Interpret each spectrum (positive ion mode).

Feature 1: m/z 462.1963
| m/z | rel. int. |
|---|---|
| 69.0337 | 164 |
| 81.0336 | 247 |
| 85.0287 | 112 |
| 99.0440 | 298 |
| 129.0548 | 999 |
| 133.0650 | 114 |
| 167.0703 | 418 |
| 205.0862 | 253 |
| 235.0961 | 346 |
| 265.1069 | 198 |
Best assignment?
Ion C20H32NO11+, likely [M+NH4]+ of C20H28O11; structure open. Confidence 0.80. tR 1.5 min.
Peak formulas, by exact mass: 69.0337 = C4H5O+ | 81.0336 = C5H5O+ | 85.0287 = C4H5O2+ | 99.0440 = C5H7O2+ | 129.0548 = C6H9O3+ | 133.0650 = C9H9O+ | 167.0703 = C9H11O3+ | 205.0862 = C12H13O3+ | 235.0961 = C13H15O4+ | 265.1069 = C14H17O5+

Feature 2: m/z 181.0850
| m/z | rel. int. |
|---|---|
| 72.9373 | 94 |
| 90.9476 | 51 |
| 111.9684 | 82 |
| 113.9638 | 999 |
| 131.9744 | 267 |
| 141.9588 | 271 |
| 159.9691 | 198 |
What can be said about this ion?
Likely inorganic or metal-containing ion. Confidence 0.80. tR 0.7 min.

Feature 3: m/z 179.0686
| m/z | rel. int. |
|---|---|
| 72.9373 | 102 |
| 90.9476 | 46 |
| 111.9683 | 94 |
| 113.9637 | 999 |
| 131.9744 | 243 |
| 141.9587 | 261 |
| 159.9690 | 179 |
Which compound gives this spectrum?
Likely inorganic or metal-containing ion. Confidence 0.80. tR 1.3 min.

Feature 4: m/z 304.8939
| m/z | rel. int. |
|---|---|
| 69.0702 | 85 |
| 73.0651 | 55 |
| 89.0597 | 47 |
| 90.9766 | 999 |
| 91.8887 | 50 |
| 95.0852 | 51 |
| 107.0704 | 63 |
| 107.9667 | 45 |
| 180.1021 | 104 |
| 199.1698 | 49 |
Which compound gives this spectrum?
Low-mass fragments fit 95.0852 C7H11+, 73.0651 C4H9O+, 69.0702 C5H9+. tR 4.7 min.

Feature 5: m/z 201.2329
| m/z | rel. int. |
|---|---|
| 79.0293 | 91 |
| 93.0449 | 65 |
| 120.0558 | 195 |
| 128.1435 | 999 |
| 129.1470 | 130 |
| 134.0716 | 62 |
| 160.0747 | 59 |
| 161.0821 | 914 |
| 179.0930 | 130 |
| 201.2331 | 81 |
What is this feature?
Ion C12H29N2+, likely [M+H]+ of C12H28N2; structure open. Much of the strong signal is not assigned to this ion. tR 7.2 min.

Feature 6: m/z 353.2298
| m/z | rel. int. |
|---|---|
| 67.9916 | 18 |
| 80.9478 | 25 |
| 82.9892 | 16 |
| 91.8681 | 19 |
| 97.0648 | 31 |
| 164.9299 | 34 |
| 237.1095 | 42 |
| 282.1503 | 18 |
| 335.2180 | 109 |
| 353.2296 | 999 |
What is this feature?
Tentative composition C18H34NaO5+. tR 3.1 min.

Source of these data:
Sample origin: Homo sapiens
Instrument: Q Exactive
Clinical group: schizophrenia
Material: stool
Method: positive mode, Q Exactive
Data set: Schizophrenia and aging study
Tags: Metabolomics, Stool, LC/MS
